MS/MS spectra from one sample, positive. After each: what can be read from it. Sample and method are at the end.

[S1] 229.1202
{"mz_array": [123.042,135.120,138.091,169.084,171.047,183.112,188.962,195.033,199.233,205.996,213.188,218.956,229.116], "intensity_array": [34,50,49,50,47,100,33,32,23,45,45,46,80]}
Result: Ion formula probably C10H17N2O4+. This scan alone may not settle the call. Much of the strong signal is not assigned to this ion. Eluted at 1.3 min.

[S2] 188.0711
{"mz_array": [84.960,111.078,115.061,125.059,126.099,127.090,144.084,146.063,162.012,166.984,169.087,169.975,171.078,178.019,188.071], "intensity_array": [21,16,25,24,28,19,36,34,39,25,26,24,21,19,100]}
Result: The ion is C11H10NO2+. This scan alone may not settle the call. Much of the strong signal is not assigned to this ion. Eluted at 1.3 min.

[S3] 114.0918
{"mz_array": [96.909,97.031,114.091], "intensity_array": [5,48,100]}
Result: Ion formula probably C6H12NO+. This scan alone may not settle the call. Eluted at 1.3 min.

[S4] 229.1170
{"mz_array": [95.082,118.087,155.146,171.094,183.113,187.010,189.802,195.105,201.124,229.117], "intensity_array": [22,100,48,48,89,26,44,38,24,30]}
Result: The ion is C10H17N2O4+. This scan alone may not settle the call. Eluted at 1.5 min.

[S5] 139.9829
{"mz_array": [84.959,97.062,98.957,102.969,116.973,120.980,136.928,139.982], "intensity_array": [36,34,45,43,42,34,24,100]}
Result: Reads as inorganic or metal-containing ion. This scan alone may not settle the call. (p = 0.68). Eluted at 1.6 min.

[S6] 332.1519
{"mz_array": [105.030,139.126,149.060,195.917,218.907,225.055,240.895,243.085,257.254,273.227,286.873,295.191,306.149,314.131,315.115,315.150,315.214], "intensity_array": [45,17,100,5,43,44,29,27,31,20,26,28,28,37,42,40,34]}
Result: Ion formula probably C18H22NO5+. This scan alone may not settle the call. Much of the strong signal is not assigned to this ion. Eluted at 1.7 min.

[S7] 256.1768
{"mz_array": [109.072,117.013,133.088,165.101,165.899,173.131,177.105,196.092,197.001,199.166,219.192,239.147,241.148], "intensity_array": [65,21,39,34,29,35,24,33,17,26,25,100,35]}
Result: The ion is C10H26NO6+. This scan alone may not settle the call. Much of the strong signal is not assigned to this ion. Eluted at 1.7 min.

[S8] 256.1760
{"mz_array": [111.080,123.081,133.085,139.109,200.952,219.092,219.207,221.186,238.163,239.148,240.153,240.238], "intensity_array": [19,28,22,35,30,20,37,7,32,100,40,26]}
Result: The ion is C10H26NO6+. This scan alone may not settle the call. (p = 0.97). Eluted at 1.8 min.
Peak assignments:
239.148 C10H23O6+ (loss of NH3)
238.163 C10H24NO5+ (loss of H2O)
133.085 C6H13O3+
123.081 C8H11O+
111.080 C7H11O+

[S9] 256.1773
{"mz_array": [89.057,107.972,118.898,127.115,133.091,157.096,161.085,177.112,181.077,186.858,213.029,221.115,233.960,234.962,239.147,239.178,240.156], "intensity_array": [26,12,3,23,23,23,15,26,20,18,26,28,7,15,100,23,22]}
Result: The ion is C10H26NO6+. This scan alone may not settle the call. Eluted at 1.8 min.

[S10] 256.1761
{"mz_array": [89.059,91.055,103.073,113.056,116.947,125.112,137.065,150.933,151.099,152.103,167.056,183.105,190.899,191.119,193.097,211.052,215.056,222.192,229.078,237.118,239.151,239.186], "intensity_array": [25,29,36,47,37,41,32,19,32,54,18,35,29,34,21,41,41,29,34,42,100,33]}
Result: The ion is C10H26NO6+. This scan alone may not settle the call. Much of the strong signal is not assigned to this ion. Eluted at 1.8 min.

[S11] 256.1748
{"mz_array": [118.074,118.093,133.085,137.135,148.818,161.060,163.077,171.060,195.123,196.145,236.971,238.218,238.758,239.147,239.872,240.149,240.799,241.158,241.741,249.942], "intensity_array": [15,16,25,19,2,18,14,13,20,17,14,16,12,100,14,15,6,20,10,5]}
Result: The ion is C10H26NO6+. This scan alone may not settle the call. Much of the strong signal is not assigned to this ion. Eluted at 1.9 min.

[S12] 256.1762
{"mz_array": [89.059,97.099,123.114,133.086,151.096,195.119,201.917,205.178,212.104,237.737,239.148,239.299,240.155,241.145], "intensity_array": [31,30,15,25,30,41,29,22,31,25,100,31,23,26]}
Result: The ion is C10H26NO6+. This scan alone may not settle the call. Eluted at 1.9 min.

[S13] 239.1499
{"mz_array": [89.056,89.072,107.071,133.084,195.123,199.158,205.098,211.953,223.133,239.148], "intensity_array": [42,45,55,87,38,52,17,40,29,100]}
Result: Tentatively pentaethylene glycol, OCCOCCOCCOCCOCCO (C10H22O6, [M+H]+). Eluted at 1.9 min.

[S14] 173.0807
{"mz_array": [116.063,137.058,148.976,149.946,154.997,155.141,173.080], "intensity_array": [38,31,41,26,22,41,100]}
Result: Ion formula probably C8H13O4+. Another ion of the same compound would help confirm this. Eluted at 1.9 min.

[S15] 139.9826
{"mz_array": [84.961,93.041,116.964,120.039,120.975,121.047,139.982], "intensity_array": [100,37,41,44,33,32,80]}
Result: Reads as inorganic or metal-containing ion. This scan alone may not settle the call. (p = 0.76). Eluted at 1.9 min.

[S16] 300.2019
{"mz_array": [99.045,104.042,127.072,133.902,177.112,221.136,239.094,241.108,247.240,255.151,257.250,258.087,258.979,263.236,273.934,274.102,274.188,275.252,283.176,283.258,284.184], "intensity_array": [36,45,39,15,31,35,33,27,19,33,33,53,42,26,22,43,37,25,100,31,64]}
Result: The ion is C12H30NO7+. This scan alone may not settle the call. Much of the strong signal is not assigned to this ion. Eluted at 2.0 min.

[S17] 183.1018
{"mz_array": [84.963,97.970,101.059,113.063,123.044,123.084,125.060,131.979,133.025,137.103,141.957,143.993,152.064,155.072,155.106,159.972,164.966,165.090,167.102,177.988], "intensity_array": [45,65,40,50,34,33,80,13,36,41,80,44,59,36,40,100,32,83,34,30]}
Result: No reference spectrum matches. Formula: undetermined. Precursor loses H2O to 165.090, CO to 155.106. Eluted at 2.0 min.

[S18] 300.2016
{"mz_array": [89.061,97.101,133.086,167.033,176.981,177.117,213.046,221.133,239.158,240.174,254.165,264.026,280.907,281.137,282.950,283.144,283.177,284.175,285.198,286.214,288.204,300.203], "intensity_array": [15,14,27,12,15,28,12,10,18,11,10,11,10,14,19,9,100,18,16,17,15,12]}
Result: The ion is C12H30NO7+. This scan alone may not settle the call. Much of the strong signal is not assigned to this ion. Eluted at 2.0 min.

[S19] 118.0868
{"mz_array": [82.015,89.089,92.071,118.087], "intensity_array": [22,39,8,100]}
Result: The ion is C5H12NO2+. Eluted at 2.0 min.

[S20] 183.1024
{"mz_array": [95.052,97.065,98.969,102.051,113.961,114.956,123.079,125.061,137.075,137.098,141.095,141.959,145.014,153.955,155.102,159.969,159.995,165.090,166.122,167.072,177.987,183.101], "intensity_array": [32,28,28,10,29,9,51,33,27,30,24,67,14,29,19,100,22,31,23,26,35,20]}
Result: Ion formula probably C10H15O3+. Much of the strong signal is not assigned to this ion. Eluted at 2.0 min.

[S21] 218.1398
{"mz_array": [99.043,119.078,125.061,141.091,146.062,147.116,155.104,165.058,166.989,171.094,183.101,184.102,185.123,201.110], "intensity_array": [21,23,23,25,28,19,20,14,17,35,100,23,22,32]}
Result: Ion formula probably C10H20NO4+. Eluted at 2.0 min.

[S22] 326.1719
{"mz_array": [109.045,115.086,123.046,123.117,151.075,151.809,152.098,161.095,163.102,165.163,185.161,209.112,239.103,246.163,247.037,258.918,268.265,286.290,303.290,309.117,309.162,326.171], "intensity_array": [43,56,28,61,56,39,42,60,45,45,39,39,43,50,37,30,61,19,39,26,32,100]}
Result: Ion formula probably C15H24N3O5+. This scan alone may not settle the call. Eluted at 2.1 min.

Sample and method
Sample origin: Homo sapiens
Mass spectrometer: maXis
Run details: time: week 6.5; treatment: common beauty products applied; method: C18 positive ESI, maXis Q-TOF; material: skin swab, Arm; clinical group: healthy
Title: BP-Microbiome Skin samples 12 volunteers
